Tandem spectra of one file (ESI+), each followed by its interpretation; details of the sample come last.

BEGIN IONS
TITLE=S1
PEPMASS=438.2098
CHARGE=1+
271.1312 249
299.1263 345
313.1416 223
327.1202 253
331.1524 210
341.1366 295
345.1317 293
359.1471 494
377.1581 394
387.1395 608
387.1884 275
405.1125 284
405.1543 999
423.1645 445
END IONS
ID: The ion is C22H32NO8+. It comes off at 5.1 min.
Assigned peaks: 387.1884 C18H29NO8+•; 377.1581 C20H25O7+ (loss of C2H7NO); 359.1471 C20H23O6+ (loss of C2H9NO2); 345.1317 C19H21O6+ (loss of C3H11NO2); 341.1366 C20H21O5+ (loss of C2H11NO3); 331.1524 C19H23O5+; 327.1202 C19H19O5+; 313.1416 C19H21O4+; 271.1312 C17H19O3+

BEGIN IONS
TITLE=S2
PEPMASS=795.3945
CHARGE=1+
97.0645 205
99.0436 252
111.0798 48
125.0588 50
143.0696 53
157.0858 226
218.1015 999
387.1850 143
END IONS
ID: Low-mass fragments fit 157.0858 C8H13O3+, 143.0696 C7H11O3+, 99.0436 C5H7O2+, 97.0645 C6H9O+. It comes off at 5.1 min.

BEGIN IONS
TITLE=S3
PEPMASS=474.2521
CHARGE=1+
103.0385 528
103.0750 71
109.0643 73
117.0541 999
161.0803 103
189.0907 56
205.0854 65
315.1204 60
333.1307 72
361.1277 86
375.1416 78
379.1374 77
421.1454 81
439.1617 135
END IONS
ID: Tentatively COC(=O)COCCOCCOCCOCCOCCOCCOCCOCC(=O)O or a related isomer (C19H36O12, [M+NH4]+). Likely class: Carboxylic acids and derivatives. It comes off at 4.7 min.
Possible structures for C19H36O12 [M+NH4]+ (probability): 0.20 COC(=O)COCCOCCOCCOCCOCCOCCOCCOCC(=O)O; 0.80 something else
Assigned peaks: 205.0854 C12H13O3+; 189.0907 C12H13O2+; 161.0803 C7H13O4+; 117.0541 C5H9O3+; 109.0643 C7H9O+; 103.0750 C5H11O2+; 103.0385 C4H7O3+

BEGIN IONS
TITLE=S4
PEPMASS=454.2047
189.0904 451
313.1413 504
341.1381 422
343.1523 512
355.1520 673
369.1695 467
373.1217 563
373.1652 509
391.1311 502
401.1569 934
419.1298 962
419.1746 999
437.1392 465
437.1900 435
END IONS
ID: The ion is C22H32NO9+. It comes off at 5.0 min.
Assigned peaks: 401.1569 C22H25O7+ (loss of 2 H2O + NH3); 355.1520 C21H23O5+ (loss of CH9NO4); 343.1523 C20H23O5+; 341.1381 C20H21O5+; 313.1413 C19H21O4+; 189.0904 C12H13O2+

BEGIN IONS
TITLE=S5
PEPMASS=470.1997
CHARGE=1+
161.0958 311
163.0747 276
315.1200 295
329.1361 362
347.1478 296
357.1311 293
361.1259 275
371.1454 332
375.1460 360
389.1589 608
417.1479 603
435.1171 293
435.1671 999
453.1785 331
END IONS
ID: C22H32NO10+; most likely C22H28O10 as [M+NH4]+. No structure assigned. It comes off at 5.0 min.
Assigned peaks: 389.1589 C21H25O7+ (loss of CH7NO3); 361.1259 C19H21O7+; 357.1311 C20H21O6+; 347.1478 C19H23O6+; 329.1361 C19H21O5+; 163.0747 C10H11O2+; 161.0958 C11H13O+

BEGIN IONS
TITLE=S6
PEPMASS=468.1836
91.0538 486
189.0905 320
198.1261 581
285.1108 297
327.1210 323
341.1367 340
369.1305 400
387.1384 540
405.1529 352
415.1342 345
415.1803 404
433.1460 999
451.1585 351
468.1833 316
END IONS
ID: Tentative composition C22H30NO10+. It comes off at 4.7 min.
Assigned peaks: 468.1833 precursor; 451.1585 C22H27O10+ (loss of NH3); 433.1460 C22H25O9+ (loss of H2O + NH3); 415.1803 C19H29NO9+•; 405.1529 C21H25O8+ (loss of CH5NO2); 369.1305 C21H21O6+ (loss of CH9NO4); 341.1367 C20H21O5+; 327.1210 C19H19O5+; 285.1108 C17H17O4+; 198.1261 C14H16N+; 189.0905 C12H13O2+; 91.0538 C7H7+

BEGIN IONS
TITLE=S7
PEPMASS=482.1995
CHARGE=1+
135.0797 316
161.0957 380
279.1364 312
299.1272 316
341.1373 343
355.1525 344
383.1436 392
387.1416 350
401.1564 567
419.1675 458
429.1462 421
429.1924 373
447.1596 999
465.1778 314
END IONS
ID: C23H32NO10+; most likely C23H28O10 as [M+NH4]+. No structure assigned. A better scan would help confirm this. It comes off at 5.2 min.
Assigned peaks: 419.1675 C22H27O8+ (loss of CH5NO2); 401.1564 C22H25O7+ (loss of CH7NO3); 387.1416 C21H23O7+ (loss of C2H9NO3); 355.1525 C21H23O5+; 341.1373 C20H21O5+; 299.1272 C18H19O4+; 161.0957 C11H13O+; 135.0797 C9H11O+

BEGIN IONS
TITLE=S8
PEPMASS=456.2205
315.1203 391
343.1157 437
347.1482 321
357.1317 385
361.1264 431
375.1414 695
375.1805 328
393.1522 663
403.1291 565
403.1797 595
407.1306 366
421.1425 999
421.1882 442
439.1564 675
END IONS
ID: C22H34NO9+; most likely C22H30O9 as [M+NH4]+. No structure assigned. It comes off at 5.2 min.
Assigned peaks: 393.1522 C20H25O8+ (loss of C2H9NO); 375.1414 C20H23O7+ (loss of C2H11NO2); 361.1264 C19H21O7+ (loss of C3H13NO2); 357.1317 C20H21O6+ (loss of C2H13NO3); 347.1482 C19H23O6+; 343.1157 C19H19O6+

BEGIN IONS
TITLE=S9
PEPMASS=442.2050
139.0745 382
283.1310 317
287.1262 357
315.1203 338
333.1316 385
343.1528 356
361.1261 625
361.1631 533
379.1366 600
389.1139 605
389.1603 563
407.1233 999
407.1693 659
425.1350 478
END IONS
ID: C21H32NO9+; most likely C21H28O9 as [M+NH4]+. No structure assigned. It comes off at 5.1 min.
Assigned peaks: 407.1693 C21H27O8+ (loss of H2O + NH3); 379.1366 C19H23O8+ (loss of C2H9NO); 361.1631 C20H25O6+ (loss of CH7NO3); 361.1261 C19H21O7+ (loss of C2H11NO2); 343.1528 C20H23O5+ (loss of CH9NO4); 333.1316 C18H21O6+; 315.1203 C18H19O5+; 283.1310 C18H19O3+; 139.0745 C8H11O2+

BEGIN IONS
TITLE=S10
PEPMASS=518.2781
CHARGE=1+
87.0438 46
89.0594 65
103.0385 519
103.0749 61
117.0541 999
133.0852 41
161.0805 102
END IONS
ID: [M+NH4]+ of C21H40O13; best candidate, uncertain: COC(=O)COCCOCCOCCOCCOCCOCCOCCOCCOCC(=O)O. Likely class: Carboxylic acids and derivatives. It comes off at 4.9 min.
Possible structures for C21H40O13 [M+NH4]+ (probability): 0.67 COC(=O)COCCOCCOCCOCCOCCOCCOCCOCCOCC(=O)O; 0.33 something else
Assigned peaks: 161.0805 C7H13O4+; 133.0852 C6H13O3+; 117.0541 C5H9O3+; 103.0749 C5H11O2+; 103.0385 C4H7O3+; 89.0594 C4H9O2+; 87.0438 C4H7O2+

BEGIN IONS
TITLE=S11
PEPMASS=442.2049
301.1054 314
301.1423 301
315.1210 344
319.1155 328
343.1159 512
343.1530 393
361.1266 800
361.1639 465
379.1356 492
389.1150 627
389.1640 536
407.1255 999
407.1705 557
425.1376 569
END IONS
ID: C21H32NO9+; most likely C21H28O9 as [M+NH4]+. No structure assigned. It comes off at 4.6 min.
Assigned peaks: 379.1356 C19H23O8+ (loss of C2H9NO); 361.1639 C20H25O6+ (loss of CH7NO3); 361.1266 C19H21O7+ (loss of C2H11NO2); 343.1530 C20H23O5+ (loss of CH9NO4); 343.1159 C19H19O6+ (loss of C2H13NO3); 315.1210 C18H19O5+; 301.1423 C18H21O4+

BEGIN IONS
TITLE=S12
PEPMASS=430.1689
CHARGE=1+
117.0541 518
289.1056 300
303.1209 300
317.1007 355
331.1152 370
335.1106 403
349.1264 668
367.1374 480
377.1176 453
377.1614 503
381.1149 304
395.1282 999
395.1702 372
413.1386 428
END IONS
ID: C19H28NO10+; most likely C19H24O10 as [M+NH4]+. No structure assigned. It comes off at 4.7 min.
Assigned peaks: 381.1149 C18H21O9+ (loss of CH7NO); 367.1374 C18H23O8+ (loss of CH5NO2); 349.1264 C18H21O7+ (loss of CH7NO3); 335.1106 C17H19O7+ (loss of C2H9NO3); 331.1152 C18H19O6+ (loss of CH9NO4); 317.1007 C17H17O6+; 303.1209 C17H19O5+; 289.1056 C16H17O5+; 117.0541 C5H9O3+

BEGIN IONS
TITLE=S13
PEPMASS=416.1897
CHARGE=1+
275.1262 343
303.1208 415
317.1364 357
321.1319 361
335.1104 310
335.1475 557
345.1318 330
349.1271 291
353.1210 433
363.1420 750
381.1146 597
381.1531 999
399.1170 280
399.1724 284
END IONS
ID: C19H30NO9+; most likely C19H26O9 as [M+NH4]+. No structure assigned. A better scan would help confirm this. It comes off at 4.8 min.
Assigned peaks: 381.1531 C19H25O8+ (loss of H2O + NH3); 363.1420 C19H23O7+ (loss of 2 H2O + NH3); 353.1210 C17H21O8+ (loss of C2H9NO); 349.1271 C18H21O7+ (loss of CH9NO2); 345.1318 C19H21O6+ (loss of H9NO3); 335.1475 C18H23O6+ (loss of CH7NO3); 335.1104 C17H19O7+ (loss of C2H11NO2); 321.1319 C17H21O6+ (loss of C2H9NO3); 317.1364 C18H21O5+ (loss of CH9NO4); 303.1208 C17H19O5+; 275.1262 C16H19O4+

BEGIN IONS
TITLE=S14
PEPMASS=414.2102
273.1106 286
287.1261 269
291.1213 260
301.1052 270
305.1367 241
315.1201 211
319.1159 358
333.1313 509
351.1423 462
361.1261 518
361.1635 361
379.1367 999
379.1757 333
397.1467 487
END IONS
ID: C20H32NO8+; most likely C20H28O8 as [M+NH4]+. No structure assigned. It comes off at 5.0 min.
Assigned peaks: 361.1635 C20H25O6+ (loss of 2 H2O + NH3); 351.1423 C18H23O7+ (loss of C2H9NO); 333.1313 C18H21O6+ (loss of C2H11NO2); 319.1159 C17H19O6+ (loss of C3H13NO2); 315.1201 C18H19O5+ (loss of C2H13NO3); 305.1367 C17H21O5+; 301.1052 C17H17O5+; 287.1261 C17H19O4+

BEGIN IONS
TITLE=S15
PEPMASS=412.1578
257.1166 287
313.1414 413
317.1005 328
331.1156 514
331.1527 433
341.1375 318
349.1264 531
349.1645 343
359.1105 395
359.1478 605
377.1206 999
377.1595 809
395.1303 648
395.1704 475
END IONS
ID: C19H26NO9+; most likely C19H22O9 as [M+NH4]+. No structure assigned. It comes off at 4.7 min.
Assigned peaks: 395.1303 C19H23O9+ (loss of NH3); 377.1206 C19H21O8+ (loss of H2O + NH3); 359.1105 C19H19O7+ (loss of 2 H2O + NH3); 349.1264 C18H21O7+ (loss of CH5NO2); 331.1156 C18H19O6+ (loss of CH7NO3); 317.1005 C17H17O6+ (loss of C2H9NO3); 257.1166 C16H17O3+

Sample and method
Source given for the study: environmental samples
Acquired on: Q Exactive
Material: soil dissolved organic matter
Method: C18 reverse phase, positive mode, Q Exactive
Extract: solid phase extraction (PPL), methanol
Setting: Amazon rain-forest soil
Project: Soil DOM
